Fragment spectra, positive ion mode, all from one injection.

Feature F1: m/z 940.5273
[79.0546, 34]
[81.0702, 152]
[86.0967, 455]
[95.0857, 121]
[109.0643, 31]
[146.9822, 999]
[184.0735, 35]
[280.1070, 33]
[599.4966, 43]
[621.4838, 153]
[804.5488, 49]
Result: Low-mass fragments fit 95.0857 C7H11+, 86.0967 C5H12N+, 81.0702 C6H9+. Formula: undetermined. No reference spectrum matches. It comes off at 9.3 min.

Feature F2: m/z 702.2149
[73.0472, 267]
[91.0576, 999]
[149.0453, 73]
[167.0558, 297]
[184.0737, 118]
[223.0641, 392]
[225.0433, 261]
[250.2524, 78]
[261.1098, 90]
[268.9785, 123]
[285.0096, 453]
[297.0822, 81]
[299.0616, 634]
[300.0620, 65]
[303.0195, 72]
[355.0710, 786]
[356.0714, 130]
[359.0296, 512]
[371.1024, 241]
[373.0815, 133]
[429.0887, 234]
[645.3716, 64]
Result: Likely siloxane background ion. Confidence 0.95. It comes off at 9.3 min.

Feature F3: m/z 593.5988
[309.3268, 265] C20H41N2+
[310.3101, 999] C20H40NO+
[311.3143, 74]
[327.3372, 187] C20H43N2O+
Result: Tentatively CCCCCCCCCCCCCCCCCC(=O)NCCNC(=O)CCCCCCCCCCCCCCCCC or a related isomer (C38H76N2O2, [M+H]+). Confidence 0.52. It comes off at 9.3 min.
Possible structures for C38H76N2O2 [M+H]+ (probability): CCCCCCCCCCCCCCCCCC(=O)NCCNC(=O)CCCCCCCCCCCCCCCCC, p=44%; not listed, p=56%

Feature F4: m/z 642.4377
[57.0705, 220] C4H9+
[69.0340, 90] C4H5O+
[69.0704, 38]
[71.0860, 226] C5H11+
[81.0703, 133] C6H9+
[83.0495, 51] C5H7O+
[83.0858, 124] C6H11+
[85.1014, 156] C6H13+
[95.0857, 204] C7H11+
[97.1014, 95] C7H13+
[105.0701, 999] C8H9+
[109.1015, 107] C8H13+
[111.0442, 213] C6H7O2+
[121.0649, 53] C8H9O+
[123.1168, 46] C9H15+
[129.0554, 171] C6H9O3+
[239.2375, 281] C16H31O+
[385.2954, 295] C22H41O5+
[386.3000, 33]
[487.3412, 49] C30H47O5+
Result: Ion C38H60NO7+, likely [M+NH4]+ of C38H56O7; structure open. Confidence 0.76. It comes off at 9.3 min.

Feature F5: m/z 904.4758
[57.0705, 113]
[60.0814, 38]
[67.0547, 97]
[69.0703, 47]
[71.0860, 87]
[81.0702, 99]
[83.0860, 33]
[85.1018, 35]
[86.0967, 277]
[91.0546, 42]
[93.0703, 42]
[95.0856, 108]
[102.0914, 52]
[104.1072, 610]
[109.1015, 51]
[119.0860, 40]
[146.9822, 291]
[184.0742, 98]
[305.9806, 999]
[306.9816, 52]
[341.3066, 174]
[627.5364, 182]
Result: Low-mass fragments fit 109.1015 C8H13+, 104.1072 C5H14NO+, 102.0914 C5H12NO+, 95.0856 C7H11+, 86.0967 C5H12N+, 81.0702 C6H9+, 71.0860 C5H11+, 67.0547 C5H7+, 57.0705 C4H9+. Formula: undetermined. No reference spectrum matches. It comes off at 9.3 min.

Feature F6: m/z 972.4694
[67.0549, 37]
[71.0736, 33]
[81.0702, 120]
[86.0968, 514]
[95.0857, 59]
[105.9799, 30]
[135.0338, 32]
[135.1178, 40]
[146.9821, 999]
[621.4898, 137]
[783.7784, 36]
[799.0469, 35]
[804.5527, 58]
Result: Low-mass fragments fit 95.0857 C7H11+, 86.0968 C5H12N+, 81.0702 C6H9+. Formula: undetermined. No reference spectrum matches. It comes off at 9.3 min.

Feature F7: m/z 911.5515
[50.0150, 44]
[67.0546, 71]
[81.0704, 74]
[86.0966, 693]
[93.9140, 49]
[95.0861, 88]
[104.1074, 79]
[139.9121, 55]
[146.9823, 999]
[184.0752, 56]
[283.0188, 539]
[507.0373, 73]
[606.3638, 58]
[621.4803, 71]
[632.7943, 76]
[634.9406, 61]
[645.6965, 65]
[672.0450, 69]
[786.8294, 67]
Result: Low-mass fragments fit 104.1074 C5H14NO+, 95.0861 C7H11+, 86.0966 C5H12N+, 81.0704 C6H9+, 67.0546 C5H7+. Formula: undetermined. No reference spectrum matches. It comes off at 9.3 min.

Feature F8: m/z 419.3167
[57.0704, 434] C4H9+
[71.0860, 999] C5H11+
[85.1014, 532] C6H13+
[129.9877, 38]
[149.0238, 896] C8H5O3+
[167.0336, 32]
Result: Ion C26H43O4+, likely [M+H]+ of C26H42O4; structure open. Confidence 0.99. It comes off at 9.3 min.
Possible structures for C26H42O4 [M+H]+ (probability): Diisononyl phthalate, CC(C)CCCCCCOC(=O)c1ccccc1C(=O)OCCCCCCC(C)C, p=30%; Bis(3,5,5-trimethylhexyl) phthalate, CC(CCOC(=O)c1ccccc1C(=O)OCCC(C)CC(C)(C)C)CC(C)(C)C, p=5%; bis(2,4-dimethylheptyl) benzene-1,2-dicarboxylate, CCCC(C)CC(C)COC(=O)c1ccccc1C(=O)OCC(C)CC(C)CCC, p=3%; not listed, p=62%

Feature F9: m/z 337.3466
[57.0151, 53]
[57.0705, 441] C4H9+
[67.0548, 120] C5H7+
[69.0704, 97] C5H9+
[71.0860, 499] C5H11+
[81.0702, 379] C6H9+
[83.0858, 136] C6H11+
[85.1016, 152] C6H13+
[90.9767, 79]
[95.0858, 657] C7H11+
[97.1015, 143] C7H13+
[104.8877, 59]
[109.1016, 269] C8H13+
[184.8891, 826]
[254.0287, 74]
[337.3470, 999] precursor
Result: The ion is C23H45O+. Confidence 0.94. It comes off at 9.3 min.
Possible structures for C23H46O2 [M+H-H2O]+ (probability): 6-Hydroxy-4-tricosanone, CCCCCCCCCCCCCCCCCC(O)CC(=O)CCC, p=11%; CCCCCCCCCCCCCCCCCCCC(=O)CCCO (in silico), p=4%; not listed, p=85%

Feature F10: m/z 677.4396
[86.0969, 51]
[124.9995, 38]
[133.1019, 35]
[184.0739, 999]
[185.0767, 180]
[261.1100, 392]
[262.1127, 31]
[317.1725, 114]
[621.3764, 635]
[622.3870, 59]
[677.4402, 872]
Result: Mass differences fit C4H8 to 621.3764. Low-mass fragments fit 86.0969 C5H12N+. Formula: undetermined. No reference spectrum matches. It comes off at 9.4 min.

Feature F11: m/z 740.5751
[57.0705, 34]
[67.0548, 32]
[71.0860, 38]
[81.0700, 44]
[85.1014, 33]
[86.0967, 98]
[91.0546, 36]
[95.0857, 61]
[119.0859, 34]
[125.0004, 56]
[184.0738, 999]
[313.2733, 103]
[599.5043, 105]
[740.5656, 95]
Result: Low-mass fragments fit 95.0857 C7H11+, 86.0967 C5H12N+. Candidate ion formulas, none certain: C46H79NO4P+ (100% of fragment height). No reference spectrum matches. It comes off at 9.4 min.

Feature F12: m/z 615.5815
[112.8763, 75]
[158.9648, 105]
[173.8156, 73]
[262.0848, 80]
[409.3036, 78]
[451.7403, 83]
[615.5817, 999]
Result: Likely inorganic or metal-containing ion. Confidence 0.65. It comes off at 9.4 min.

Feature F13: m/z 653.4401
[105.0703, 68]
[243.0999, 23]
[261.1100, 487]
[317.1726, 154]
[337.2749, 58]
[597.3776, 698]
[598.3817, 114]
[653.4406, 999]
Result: Mass differences fit C4H8 to 597.3776. Low-mass fragments fit 105.0703 C8H9+. Formula: undetermined. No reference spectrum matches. It comes off at 9.5 min.

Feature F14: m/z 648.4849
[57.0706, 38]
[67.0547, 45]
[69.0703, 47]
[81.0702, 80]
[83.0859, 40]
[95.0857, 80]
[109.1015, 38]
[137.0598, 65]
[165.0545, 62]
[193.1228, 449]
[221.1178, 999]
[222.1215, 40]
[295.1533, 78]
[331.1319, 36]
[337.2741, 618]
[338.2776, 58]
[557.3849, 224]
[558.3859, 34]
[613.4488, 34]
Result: Low-mass fragments fit 95.0857 C7H11+, 81.0702 C6H9+. Formula: undetermined. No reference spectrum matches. It comes off at 9.5 min.

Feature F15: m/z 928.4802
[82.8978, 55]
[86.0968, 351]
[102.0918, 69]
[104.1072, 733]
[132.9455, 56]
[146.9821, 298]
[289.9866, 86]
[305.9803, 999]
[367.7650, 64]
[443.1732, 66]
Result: Low-mass fragments fit 104.1072 C5H14NO+, 102.0918 C5H12NO+, 86.0968 C5H12N+. Formula: undetermined. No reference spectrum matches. It comes off at 9.5 min.

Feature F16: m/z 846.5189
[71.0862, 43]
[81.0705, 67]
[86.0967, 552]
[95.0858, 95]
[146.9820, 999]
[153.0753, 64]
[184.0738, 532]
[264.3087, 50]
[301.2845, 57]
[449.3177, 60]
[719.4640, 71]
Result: Low-mass fragments fit 95.0858 C7H11+, 86.0967 C5H12N+, 81.0705 C6H9+. Formula: undetermined. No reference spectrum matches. It comes off at 9.5 min.

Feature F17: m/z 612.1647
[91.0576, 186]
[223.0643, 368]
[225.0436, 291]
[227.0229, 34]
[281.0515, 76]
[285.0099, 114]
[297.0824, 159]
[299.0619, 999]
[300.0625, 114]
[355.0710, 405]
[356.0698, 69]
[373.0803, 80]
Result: Likely siloxane background ion. Confidence 0.95. It comes off at 9.5 min.

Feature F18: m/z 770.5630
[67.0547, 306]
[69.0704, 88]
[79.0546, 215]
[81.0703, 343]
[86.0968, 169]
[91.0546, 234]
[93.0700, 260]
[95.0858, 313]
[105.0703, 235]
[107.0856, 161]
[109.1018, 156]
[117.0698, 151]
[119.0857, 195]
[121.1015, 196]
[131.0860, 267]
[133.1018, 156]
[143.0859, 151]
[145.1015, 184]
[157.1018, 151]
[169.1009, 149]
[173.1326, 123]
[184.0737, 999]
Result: Low-mass fragments fit 173.1326 C13H17+, 169.1009 C13H13+, 157.1018 C12H13+, 145.1015 C11H13+, 143.0859 C11H11+, 133.1018 C10H13+, 131.0860 C10H11+, 121.1015 C9H13+, 119.0857 C9H11+, 117.0698 C9H9+, 109.1018 C8H13+, 107.0856 C8H11+, 105.0703 C8H9+, 95.0858 C7H11+, 93.0700 C7H9+, 91.0546 C7H7+, 86.0968 C5H12N+, 81.0703 C6H9+, 79.0546 C6H7+, 69.0704 C5H9+, 67.0547 C5H7+. Formula: undetermined. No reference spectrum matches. It comes off at 9.5 min.
